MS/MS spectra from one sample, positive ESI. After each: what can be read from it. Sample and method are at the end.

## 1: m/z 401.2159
strong (>30%): 201.1114 [C10H17O4+]
medium (5-30%): 101.0590 [C5H9O2+] 111.0436 [C6H7O2+] 129.0541 [C6H9O3+] 147.0647 [C6H11O4+] 183.1009 [C10H15O3+] 255.1577 [C14H23O4+ (loss of C6H10O4)] 273.1686 [C14H25O5+ (loss of C6H8O3)] 341.1753 355.1916 383.1466 383.1837
weak (<5%): 242.1737 295.1695 323.1645 337.1807 341.1387 355.1543
Result: Tentative composition C20H33O8+. (p = 0.82). Elutes at 6.9 min.

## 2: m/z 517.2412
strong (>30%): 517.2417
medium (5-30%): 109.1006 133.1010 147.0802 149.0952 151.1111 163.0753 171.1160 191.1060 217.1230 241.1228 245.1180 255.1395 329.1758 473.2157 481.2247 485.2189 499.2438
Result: Low-mass fragments fit 171.1160 C13H15+, 151.1111 C10H15O+, 149.0952 C10H13O+, 133.1010 C10H13+, 109.1006 C8H13+. No formula scored well. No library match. Elutes at 7.0 min.

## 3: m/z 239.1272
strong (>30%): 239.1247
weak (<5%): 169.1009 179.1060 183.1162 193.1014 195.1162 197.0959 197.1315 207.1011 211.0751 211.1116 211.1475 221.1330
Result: Tentative composition C13H19O4+. The call may need more than this one scan. Elutes at 7.1 min.

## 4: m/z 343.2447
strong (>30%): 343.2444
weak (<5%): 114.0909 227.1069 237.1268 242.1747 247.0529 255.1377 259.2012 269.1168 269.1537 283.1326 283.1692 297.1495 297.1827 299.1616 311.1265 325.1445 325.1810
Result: Low-mass fragments fit 114.0909 C6H12NO+. No formula scored well. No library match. Elutes at 7.1 min.

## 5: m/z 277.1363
strong (>30%): 165.0476 [C8H9N2S+ (loss of C7H12O)] 277.1368 [C15H21N2OS+ precursor]
weak (<5%): 123.0411 164.0399 217.1212 231.1369 249.1287 259.1302
Result: Tentative composition C15H21N2OS+. (p = 0.60). Elutes at 7.3 min.

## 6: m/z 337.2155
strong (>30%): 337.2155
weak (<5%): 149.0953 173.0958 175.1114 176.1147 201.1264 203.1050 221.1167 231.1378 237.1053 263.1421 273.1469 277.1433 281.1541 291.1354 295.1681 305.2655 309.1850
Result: Neutral losses: C3H6 to 295.1681. Low-mass fragments fit 149.0953 C10H13O+. No formula scored well. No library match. Elutes at 7.6 min.

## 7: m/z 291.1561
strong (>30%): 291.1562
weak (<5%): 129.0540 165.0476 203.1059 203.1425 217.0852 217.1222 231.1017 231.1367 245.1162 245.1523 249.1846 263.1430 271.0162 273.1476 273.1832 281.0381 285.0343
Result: Composition C15H24NaO4+; not identified further. This ion alone may not settle the call. Elutes at 7.7 min.

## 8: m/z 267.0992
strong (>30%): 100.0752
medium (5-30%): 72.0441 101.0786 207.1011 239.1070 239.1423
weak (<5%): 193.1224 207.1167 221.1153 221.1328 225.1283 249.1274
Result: Low-mass fragments fit 100.0752 C5H10NO+, 72.0441 C3H6NO+. No formula scored well. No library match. Elutes at 7.8 min.

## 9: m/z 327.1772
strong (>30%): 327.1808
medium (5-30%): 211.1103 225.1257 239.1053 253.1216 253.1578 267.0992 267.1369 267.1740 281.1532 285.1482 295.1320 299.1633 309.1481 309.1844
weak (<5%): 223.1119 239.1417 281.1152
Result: No formula scored well. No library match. Elutes at 7.9 min.

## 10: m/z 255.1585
strong (>30%): 181.0854 [C10H13O3+ (loss of C4H10O)] 199.0959 [C10H15O4+ (loss of C4H8)]
medium (5-30%): 57.0703 [C4H9+ (loss of C10H14O4)] 143.0328 [C6H7O4+ (loss of C8H16)] 195.1160 209.1328 209.1540 213.0915 213.1273 227.1057 227.1416 237.1320 255.1561 [C14H23O4+ precursor]
weak (<5%): 125.0233 [C6H5O3+ (loss of C8H18O)] 185.1322 209.0969 211.1124 237.1485
Result: Tentative composition C14H23O4+. The call may need more than this one scan. (p = 0.63). Elutes at 8.0 min.

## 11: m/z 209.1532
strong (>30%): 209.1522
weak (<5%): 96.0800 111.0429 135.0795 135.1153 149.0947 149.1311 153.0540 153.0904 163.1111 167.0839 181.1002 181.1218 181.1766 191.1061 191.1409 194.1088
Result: Likely formula C13H20O2 ([M+H]+, ion C13H21O2+). Elutes at 8.1 min.

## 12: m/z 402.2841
strong (>30%): 286.2009 [C15H28NO4+ (loss of C6H12O2)]
medium (5-30%): 287.2041 402.2846 [C21H40NO6+ precursor]
Result: Tentatively butyl 3-[bis(3-butoxy-3-oxopropyl)amino]propanoate, CCCCOC(=O)CCN(CCC(=O)OCCCC)CCC(=O)OCCCC (C21H39NO6, [M+H]+). (p = 0.53). Elutes at 8.1 min.
Structure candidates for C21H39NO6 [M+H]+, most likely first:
53% butyl 3-[bis(3-butoxy-3-oxopropyl)amino]propanoate, CCCCOC(=O)CCN(CCC(=O)OCCCC)CCC(=O)OCCCC
9% CC(C)COC(=O)CCN(CCC(=O)OCC(C)C)CCC(=O)OCC(C)C
38% none of these

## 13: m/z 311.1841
strong (>30%): 209.1165 [C12H17O3+ (loss of C5H10O2)] 237.1112 [C13H17O4+ (loss of C4H10O)] 311.1840 [C17H27O5+ precursor]
medium (5-30%): 255.1216 [C13H19O5+ (loss of C4H8)]
weak (<5%): 181.0487 209.0585 251.1436 265.1581 266.1826 283.1685 293.1532 293.1776
Result: Likely formula C17H26O5 ([M+H]+, ion C17H27O5+). (p = 0.81). Elutes at 8.4 min.

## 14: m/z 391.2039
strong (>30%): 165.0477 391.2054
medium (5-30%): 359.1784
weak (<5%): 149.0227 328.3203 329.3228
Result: Candidate ion formulas, none certain: C21H31N2O3S+ (63% of fragment height). The first would be C21H30N2O3S as [M+H]+. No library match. Elutes at 8.5 min.

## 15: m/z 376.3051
strong (>30%): 123.1163 [C9H15+] 124.1193
medium (5-30%): 81.0700 [C6H9+] 95.0855 [C7H11+] 109.1009 [C8H13+] 121.1012 [C9H13+] 135.1166 [C10H15+] 151.0963 [C6H15O4+] 153.1278 277.1642 278.1654 279.1774 280.1799 284.2942 [C18H38NO+ (loss of C2H4O4)] 294.1966 306.1955 320.2109 340.3605
Result: Tentative composition C20H42NO5+. (p = 0.51). Elutes at 8.6 min.

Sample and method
Source given for the study: environmental samples
Acquired on: Q Exactive
Study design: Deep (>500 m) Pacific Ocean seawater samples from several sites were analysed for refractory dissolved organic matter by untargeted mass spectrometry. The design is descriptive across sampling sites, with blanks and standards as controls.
This injection: setting: GOSHIP cruise, Pacific, deep water (>500 m); material: deep seawater dissolved organic matter
Study: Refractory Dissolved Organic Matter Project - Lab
Tags: dissolved organic matter
